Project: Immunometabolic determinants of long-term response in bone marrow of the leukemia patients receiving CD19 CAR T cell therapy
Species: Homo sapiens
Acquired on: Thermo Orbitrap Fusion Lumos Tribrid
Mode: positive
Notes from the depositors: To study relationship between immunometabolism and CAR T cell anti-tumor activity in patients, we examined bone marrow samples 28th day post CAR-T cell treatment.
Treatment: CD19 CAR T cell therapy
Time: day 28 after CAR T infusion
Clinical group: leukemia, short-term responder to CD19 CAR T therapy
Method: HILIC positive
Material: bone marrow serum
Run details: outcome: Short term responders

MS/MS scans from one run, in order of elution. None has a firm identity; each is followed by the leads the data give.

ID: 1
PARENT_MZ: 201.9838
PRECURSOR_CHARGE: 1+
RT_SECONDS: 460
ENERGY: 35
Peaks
74.0056;100 (C2H4NS+)
120.0109;43 (C3H6NO2S+ (H2O3S lost))
102.0910;5
47.9901;5
100.1116;5
58.9948;5 (C2H3S+)
55.0176;5 (C3H3O+)
76.0213;5 (C2H6NS+)
142.1586;4
$$$$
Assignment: [M+H]+ of C3H7NO5S2, probably Cysteine-S-sulfate, NC(CSS(=O)(=O)O)C(=O)O. Likely class: Carboxylic acids and derivatives. Confidence 0.78.
Structure candidates for C3H7NO5S2 [M+H]+, most likely first: Cysteine-S-sulfate, NC(CSS(=O)(=O)O)C(=O)O, p=78%; something else, p=22%

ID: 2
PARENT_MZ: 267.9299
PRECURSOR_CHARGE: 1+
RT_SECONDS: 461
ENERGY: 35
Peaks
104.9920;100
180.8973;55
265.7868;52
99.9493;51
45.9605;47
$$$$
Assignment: Likely inorganic or metal-containing ion. Confidence 0.65.

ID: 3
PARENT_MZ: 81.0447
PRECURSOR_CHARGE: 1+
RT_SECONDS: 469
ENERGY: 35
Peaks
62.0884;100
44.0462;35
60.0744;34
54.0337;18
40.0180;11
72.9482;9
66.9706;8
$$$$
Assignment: Ion formula probably C4H5N2+. Much of the strong signal is not assigned to this ion. The spectrum may be mixed.

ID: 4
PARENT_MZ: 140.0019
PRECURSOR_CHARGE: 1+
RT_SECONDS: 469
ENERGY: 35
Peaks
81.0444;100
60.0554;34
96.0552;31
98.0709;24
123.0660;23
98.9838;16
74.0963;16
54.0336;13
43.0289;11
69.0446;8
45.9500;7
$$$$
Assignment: No annotation.

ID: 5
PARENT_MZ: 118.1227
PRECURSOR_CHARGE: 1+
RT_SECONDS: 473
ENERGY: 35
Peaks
86.0961;100 (C5H12N+ (CH4O lost))
72.0805;87 (C4H10N+ (C2H6O lost))
58.0649;40 (C3H8N+ (C3H8O lost))
55.0540;34 (C4H7+ (C2H9NO lost))
59.0727;20
118.1221;14 (C6H16NO+ (precursor))
57.0570;6
100.1115;5 (C6H14N+ (H2O lost))
$$$$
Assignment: Likely formula C6H15NO ([M+H]+, ion C6H16NO+). Confidence 0.77. The spectrum may be mixed.

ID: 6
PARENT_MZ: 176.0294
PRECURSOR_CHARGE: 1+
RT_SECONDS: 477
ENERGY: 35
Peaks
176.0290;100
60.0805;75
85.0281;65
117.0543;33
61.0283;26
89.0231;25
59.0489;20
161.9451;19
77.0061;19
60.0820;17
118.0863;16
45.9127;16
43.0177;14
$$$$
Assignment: No annotation.

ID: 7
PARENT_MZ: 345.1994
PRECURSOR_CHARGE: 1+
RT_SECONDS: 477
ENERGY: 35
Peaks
184.0944;100 (C7H15NNaO3+)
125.0207;48 (C4H6NaO3+)
176.0292;6
134.0187;6
$$$$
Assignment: [2M+Na]+ of C7H15NO3; best candidate, uncertain: Carnitine, C[N+](C)(C)CC(O)CC(=O)O. Another ion of the same compound would help confirm this. Confidence 0.66.

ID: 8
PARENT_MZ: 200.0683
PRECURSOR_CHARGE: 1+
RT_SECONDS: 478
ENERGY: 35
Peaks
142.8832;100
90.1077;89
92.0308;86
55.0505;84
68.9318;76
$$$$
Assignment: Composition C7H15KNO3+; not identified further. Another ion of the same compound would help confirm this. Much of the strong signal is not assigned to this ion.

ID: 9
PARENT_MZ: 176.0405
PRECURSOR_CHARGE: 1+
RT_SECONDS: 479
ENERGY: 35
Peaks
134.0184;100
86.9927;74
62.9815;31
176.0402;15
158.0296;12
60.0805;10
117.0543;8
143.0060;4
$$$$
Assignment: Neutral losses: H2O to 158.0296.

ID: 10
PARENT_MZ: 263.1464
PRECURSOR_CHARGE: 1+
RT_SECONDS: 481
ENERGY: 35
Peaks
132.0764;100 (C4H10N3O2+)
90.0546;36 (C3H8NO2+)
$$$$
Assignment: [2M+H]+ of C4H9N3O2, probably Creatine, CN(CC(=O)O)C(=N)N. Likely class: Carboxylic acids and derivatives. Another ion of the same compound would help confirm this. Confidence 0.85.

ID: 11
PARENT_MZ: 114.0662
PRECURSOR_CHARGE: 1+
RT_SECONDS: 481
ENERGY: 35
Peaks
44.0493;100 (C2H6N+ (C2H2N2O lost))
114.0658;24 (C4H8N3O+ (precursor))
43.0289;7
68.0492;6
$$$$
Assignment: Tentatively Creatinine, CN1CC(=O)NC1=N or a related isomer (C4H7N3O, [M+H]+). Confidence 0.70.
Structure candidates for C4H7N3O [M+H]+, most likely first: Creatinine, CN1CC(=O)NC1=N, p=35%; something else, p=65%

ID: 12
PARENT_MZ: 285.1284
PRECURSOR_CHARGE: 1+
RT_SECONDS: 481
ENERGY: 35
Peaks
136.0477;100 (C4H7N3NaO+)
154.0582;51 (C4H9N3NaO2+)
$$$$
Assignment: Ion formula probably C8H18N6NaO4+. Confidence 0.65.

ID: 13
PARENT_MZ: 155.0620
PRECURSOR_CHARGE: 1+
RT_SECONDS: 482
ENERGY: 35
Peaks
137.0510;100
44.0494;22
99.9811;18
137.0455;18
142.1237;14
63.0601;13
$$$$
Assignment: Composition C4H9N3NaO2+; not identified further. The selected precursor is its M+1 isotope peak.

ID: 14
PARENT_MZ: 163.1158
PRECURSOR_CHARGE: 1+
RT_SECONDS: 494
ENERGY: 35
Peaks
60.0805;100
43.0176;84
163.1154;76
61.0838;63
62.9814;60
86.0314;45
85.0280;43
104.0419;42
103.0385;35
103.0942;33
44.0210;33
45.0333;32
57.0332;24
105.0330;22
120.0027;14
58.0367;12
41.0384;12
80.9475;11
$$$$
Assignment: Composition C7H16NO3+; not identified further. The selected precursor is its M+1 isotope peak.

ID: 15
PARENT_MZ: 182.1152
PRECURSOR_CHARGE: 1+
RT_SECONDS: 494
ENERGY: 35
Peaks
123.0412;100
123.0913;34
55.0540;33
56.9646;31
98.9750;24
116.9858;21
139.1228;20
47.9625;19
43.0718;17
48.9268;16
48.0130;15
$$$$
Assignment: Composition C8H17NNaO2+; not identified further. Another ion of the same compound would help confirm this. Much of the strong signal is not assigned to this ion.

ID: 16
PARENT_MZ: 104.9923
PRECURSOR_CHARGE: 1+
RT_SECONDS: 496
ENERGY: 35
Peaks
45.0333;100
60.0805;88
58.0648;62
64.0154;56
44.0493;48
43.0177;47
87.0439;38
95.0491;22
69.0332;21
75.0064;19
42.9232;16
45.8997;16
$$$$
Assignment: No annotation.

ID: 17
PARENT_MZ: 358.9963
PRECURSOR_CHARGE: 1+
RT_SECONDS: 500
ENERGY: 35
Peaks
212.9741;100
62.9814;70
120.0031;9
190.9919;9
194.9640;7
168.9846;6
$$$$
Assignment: Likely inorganic or metal-containing ion. Confidence 0.80.

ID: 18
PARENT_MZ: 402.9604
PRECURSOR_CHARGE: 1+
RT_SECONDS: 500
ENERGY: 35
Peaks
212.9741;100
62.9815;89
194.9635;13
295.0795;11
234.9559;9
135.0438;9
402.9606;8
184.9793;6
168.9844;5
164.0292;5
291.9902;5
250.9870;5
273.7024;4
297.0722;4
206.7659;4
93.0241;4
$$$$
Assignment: Likely inorganic or metal-containing ion. Confidence 0.80.

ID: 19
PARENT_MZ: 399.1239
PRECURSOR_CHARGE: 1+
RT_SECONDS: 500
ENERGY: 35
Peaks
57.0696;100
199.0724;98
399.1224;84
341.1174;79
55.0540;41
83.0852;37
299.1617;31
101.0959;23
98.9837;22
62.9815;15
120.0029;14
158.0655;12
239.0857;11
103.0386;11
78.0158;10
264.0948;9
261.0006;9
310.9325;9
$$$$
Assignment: By mass alone: 103.0386 C4H7O3+, 101.0959 C6H13O+, 83.0852 C6H11+, 57.0696 C4H9+, 55.0540 C4H7+.

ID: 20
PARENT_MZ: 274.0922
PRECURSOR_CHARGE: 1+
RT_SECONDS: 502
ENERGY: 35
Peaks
121.0280;100 (C7H5O2+)
167.0333;18 (C8H7O4+)
60.0441;17 (C2H6NO+)
151.0388;15 (C8H7O3+)
96.0441;15 (C5H6NO+)
150.0546;14 (C8H8NO2+)
98.0596;11 (C5H8NO+)
88.0753;10 (C4H10NO+)
55.0176;9 (C3H3O+)
84.0442;8 (C4H6NO+)
124.0388;8 (C6H6NO2+)
197.0439;8 (C9H9O5+ (C2H7NO2 lost))
105.0331;8 (C7H5O+)
112.0391;8 (C5H6NO2+)
110.0599;7 (C6H8NO+)
120.0442;7 (C7H6NO+)
177.0147;7
136.0389;7 (C7H6NO2+)
$$$$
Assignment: Tentatively 5-N-Acetyl-2-deoxy-2,3-didehydro-neuraminic acid, CC(=O)NC1C(O)C=C(C(=O)O)OC1C(O)C(O)CO or a related isomer (C11H17NO8, [M+H-H2O]+). Confidence 0.51.
Structure candidates, most likely first: 5-N-Acetyl-2-deoxy-2,3-didehydro-neuraminic acid, CC(=O)NC1C(O)C=C(C(=O)O)OC1C(O)C(O)CO as [M+H-H2O]+, p=38%; N-acetylneuraminate, CC(=O)NC1C(O)CC(O)(C(=O)O)OC1C(O)C(O)CO as [M+H-2H2O]+, p=27%; CC(=O)NC1C2CC(O)(OC1C(O)C(O)CO)C(=O)O2 as [M+H-H2O]+, p=6%; CC1=NC2C(C=C(C(=O)O)OC2C(O)C(O)CO)O1 as [M+H]+, p=6%; something else, p=23%

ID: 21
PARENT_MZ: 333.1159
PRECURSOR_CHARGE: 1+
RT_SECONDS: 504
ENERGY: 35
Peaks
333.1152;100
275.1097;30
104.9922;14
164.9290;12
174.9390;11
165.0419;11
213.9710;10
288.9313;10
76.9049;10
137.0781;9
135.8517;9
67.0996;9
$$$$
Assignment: Ion formula probably C12H22NaO9+. This scan alone may not settle the call.

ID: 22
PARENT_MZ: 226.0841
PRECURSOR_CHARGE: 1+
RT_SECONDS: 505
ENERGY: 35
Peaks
86.0961;100 (C5H12N+)
96.0804;23 (C6H10N+)
124.9995;22 (C2H6O4P+)
60.0805;15 (C3H10N+)
71.0726;15
167.0099;14 (C4H8O5P+ (C3H9N lost))
104.1066;14 (C5H14NO+)
98.9838;14 (H4O4P+)
70.0648;10 (C4H8N+)
184.0732;10 (C5H15NO4P+ (C2H2O lost))
226.0832;9 (C7H17NO5P+ (precursor))
97.0836;9
81.0695;8 (C6H9+)
45.0334;7 (C2H5O+)
102.9679;6
44.0493;6 (C2H6N+)
91.0539;6 (C7H7+)
79.0540;6 (C6H7+)
$$$$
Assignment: Ion formula probably C7H17NO5P+. Confidence 0.75.
Structure candidates for C7H17NO5P [M]+, most likely first: 2-[acetyloxy(hydroxy)phosphoryl]oxyethyl-trimethylazanium, CC(=O)OP(=O)(O)OCC[N+](C)(C)C, p=11%; 2-[hydroxy(2-oxoethoxy)phosphoryl]oxyethyl-trimethylazanium, C[N+](C)(C)CCOP(=O)(O)OCC=O, p=8%; something else, p=81%

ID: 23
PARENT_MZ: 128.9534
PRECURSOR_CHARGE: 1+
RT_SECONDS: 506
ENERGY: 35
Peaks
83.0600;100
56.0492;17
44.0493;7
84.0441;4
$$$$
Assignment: Not annotated. The spectrum may be mixed.

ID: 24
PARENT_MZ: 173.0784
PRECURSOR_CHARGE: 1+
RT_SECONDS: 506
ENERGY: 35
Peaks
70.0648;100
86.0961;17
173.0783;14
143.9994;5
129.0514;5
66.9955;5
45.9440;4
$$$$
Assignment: By mass alone: 70.0648 C4H8N+.

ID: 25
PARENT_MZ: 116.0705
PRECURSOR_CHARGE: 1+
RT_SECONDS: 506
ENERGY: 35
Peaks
70.0648;100 (C4H8N+ (CH2O2 lost))
116.0701;5 (C5H10NO2+ (precursor))
$$$$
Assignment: Likely formula C5H9NO2 ([M+H]+, ion C5H10NO2+). Confidence 0.77.
Structure candidates for C5H9NO2 [M+H]+, most likely first: Proline, O=C(O)C1CCCN1, p=38%; something else, p=62%
